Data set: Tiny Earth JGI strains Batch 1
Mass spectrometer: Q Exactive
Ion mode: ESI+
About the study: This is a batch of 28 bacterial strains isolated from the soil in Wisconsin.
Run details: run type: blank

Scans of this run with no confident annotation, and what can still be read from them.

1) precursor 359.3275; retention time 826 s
[69.0456, 2]
[69.0707, 5] [C5H9+]
[93.0373, 3]
[95.0861, 3]
[120.1023, 3]
[217.0891, 13]
[231.0920, 2]
[240.2325, 100] [C15H30NO+]
[341.2247, 12]
[359.3275, 10] [precursor]
Result: Likely CCCCCCCCCCCC(=O)NCCC[N+](C)(C)CC(O)CO or a close isomer (C20H43N2O3, [M]+). Likely class: Fatty Acyls. (p = 0.70).
Possible structures for C20H43N2O3 [M]+ (probability): CCCCCCCCCCCC(=O)NCCC[N+](C)(C)CC(O)CO, p=70%; something else, p=30%

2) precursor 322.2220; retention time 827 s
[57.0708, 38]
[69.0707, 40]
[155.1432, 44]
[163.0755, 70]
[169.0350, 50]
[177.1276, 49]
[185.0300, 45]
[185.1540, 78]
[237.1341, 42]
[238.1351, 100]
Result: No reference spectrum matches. No formula scored well. Fragments with one fitting formula: 69.0707 C5H9+, 57.0708 C4H9+.

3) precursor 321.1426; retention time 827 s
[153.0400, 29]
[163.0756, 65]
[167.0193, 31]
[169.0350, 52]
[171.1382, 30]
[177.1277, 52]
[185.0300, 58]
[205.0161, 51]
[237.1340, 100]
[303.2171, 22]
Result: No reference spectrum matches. No formula scored well.

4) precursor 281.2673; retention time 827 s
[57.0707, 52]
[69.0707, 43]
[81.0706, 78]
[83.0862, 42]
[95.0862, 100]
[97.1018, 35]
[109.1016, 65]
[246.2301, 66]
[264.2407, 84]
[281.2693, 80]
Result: The ion is C18H34NO+. Likely class: Fatty Acyls. What was isolated is the M+1 isotope of that ion. (p = 0.98)

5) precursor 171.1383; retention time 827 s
[55.0551, 20] [C4H7+]
[57.0344, 6] [C3H5O+]
[57.0708, 24] [C4H9+]
[69.0707, 100] [C5H9+]
[72.0452, 8]
[73.0292, 8] [C3H5O2+ (loss of C7H14)]
[83.0862, 47] [C6H11+ (loss of C4H8O2)]
[85.0655, 5] [C5H9O+ (loss of C5H10O)]
[89.0716, 13]
[171.1383, 66] [precursor]
Result: C10H19O2+; most likely C10H18O2 as [M+H]+. No structure assigned. (p = 0.86).
Possible structures for C10H18O2 [M+H]+ (probability): non-8-enyl formate, C=CCCCCCCCOC=O, p=6%; 2,6-dimethylhept-5-enyl formate, CC(C)=CCCC(C)COC=O, p=6%; something else, p=88%

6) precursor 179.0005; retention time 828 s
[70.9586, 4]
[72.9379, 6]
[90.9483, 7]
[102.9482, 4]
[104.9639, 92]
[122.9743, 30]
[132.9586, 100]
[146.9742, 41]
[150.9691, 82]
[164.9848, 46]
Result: Likely inorganic or metal-containing ion. (p = 0.80)

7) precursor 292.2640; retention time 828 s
[67.0551, 7] [C5H7+]
[69.0707, 13] [C5H9+]
[81.0706, 12] [C6H9+]
[83.0863, 9] [C6H11+]
[95.0861, 10] [C7H11+]
[109.1016, 7] [C8H13+]
[121.1018, 5] [C9H13+]
[185.1540, 17]
[275.2376, 8] [C19H31O+ (loss of NH3)]
[292.2637, 100] [precursor]
Result: The ion is C19H34NO+. (p = 0.99)

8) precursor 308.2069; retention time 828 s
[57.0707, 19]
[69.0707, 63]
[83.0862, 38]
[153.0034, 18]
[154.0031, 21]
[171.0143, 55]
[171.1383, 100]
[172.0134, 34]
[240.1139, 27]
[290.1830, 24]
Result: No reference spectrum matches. No formula scored well. Fragments with one fitting formula: 83.0862 C6H11+, 69.0707 C5H9+, 57.0707 C4H9+.

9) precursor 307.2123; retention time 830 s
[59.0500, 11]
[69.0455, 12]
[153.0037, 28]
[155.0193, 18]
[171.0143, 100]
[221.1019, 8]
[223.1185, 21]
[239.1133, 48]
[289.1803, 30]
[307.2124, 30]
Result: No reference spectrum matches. No formula scored well. Fragments with one fitting formula: 69.0455 C3H5N2+, 59.0500 C3H7O+.

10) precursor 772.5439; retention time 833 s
[57.0708, 10] [C4H9+]
[73.0292, 45] [C3H5O2+]
[73.0656, 10] [C4H9O+]
[80.0551, 14]
[87.0447, 26] [C4H7O2+]
[89.0604, 90] [C4H9O2+]
[102.0681, 21]
[133.0862, 44] [C6H13O3+]
[171.1383, 100] [C10H19O2+]
[177.1124, 15] [C8H17O4+]
Result: Ion formula probably C38H78NO14+. (p = 0.58)

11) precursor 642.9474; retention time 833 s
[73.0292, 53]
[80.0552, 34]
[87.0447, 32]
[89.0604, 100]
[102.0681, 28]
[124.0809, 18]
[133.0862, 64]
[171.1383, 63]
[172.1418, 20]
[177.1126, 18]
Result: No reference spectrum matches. No formula scored well. Fragments with one fitting formula: 133.0862 C6H13O3+, 89.0604 C4H9O2+, 87.0447 C4H7O2+, 73.0292 C3H5O2+. Often a marker: 133.0862 (polyethylene glycol unit), 89.0604 (polyethylene glycol unit); isomers are possible.

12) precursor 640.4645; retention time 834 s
[57.0707, 10] [C4H9+]
[73.0292, 7] [C3H5O2+]
[80.0551, 3]
[87.0448, 3]
[89.0604, 10] [C4H9O2+]
[102.0681, 3]
[133.0862, 5] [C6H13O3+]
[171.1383, 100] [C10H19O2+]
[177.1127, 3]
Result: Ion formula probably C32H66NO11+. (p = 0.71).
Possible structures for C32H62O11 [M+NH4]+ (probability): CCCCC(CC)C(=O)OCCOCCOCCOCCOCCOCCOCCOCCOC(=O)C(CC)CCCC, p=31%; CCCCCCCC(=O)OCCOCCOCCOCCOCCOCCOCCOCCOC(=O)CCCCCCC, p=5%; CCCCCCCC(=O)OCCOCCOCCOCCOCCOCCOCCOCCOC(=O)C(CC)CCCC, p=4%; something else, p=60%

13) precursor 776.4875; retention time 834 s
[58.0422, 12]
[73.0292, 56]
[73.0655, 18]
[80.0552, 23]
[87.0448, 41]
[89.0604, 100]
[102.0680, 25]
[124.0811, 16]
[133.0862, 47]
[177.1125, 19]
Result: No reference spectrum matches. No formula scored well. Fragments with one fitting formula: 133.0862 C6H13O3+, 89.0604 C4H9O2+, 87.0448 C4H7O2+, 73.0655 C4H9O+, 73.0292 C3H5O2+. Often a marker: 133.0862 (polyethylene glycol unit), 89.0604 (polyethylene glycol unit); isomers are possible.

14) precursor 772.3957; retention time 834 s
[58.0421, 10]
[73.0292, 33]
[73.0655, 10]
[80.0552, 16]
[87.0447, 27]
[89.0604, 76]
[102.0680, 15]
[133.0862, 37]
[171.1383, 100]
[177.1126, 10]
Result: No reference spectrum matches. No formula scored well. Fragments with one fitting formula: 133.0862 C6H13O3+, 89.0604 C4H9O2+, 87.0447 C4H7O2+, 73.0655 C4H9O+, 73.0292 C3H5O2+. Often a marker: 133.0862 (polyethylene glycol unit), 89.0604 (polyethylene glycol unit); isomers are possible.

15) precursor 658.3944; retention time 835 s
[73.0292, 38] [C3H5O2+]
[80.0551, 14]
[87.0447, 50] [C4H7O2+]
[89.0604, 53]
[102.0682, 17]
[133.0863, 40]
[177.1277, 100] [C12H17O+]
[207.1016, 31] [C12H15O3+]
[263.1646, 60] [C16H23O3+]
[317.1750, 93] [C19H25O4+]
Result: Ion formula probably C37H56NO9+. (p = 0.66)
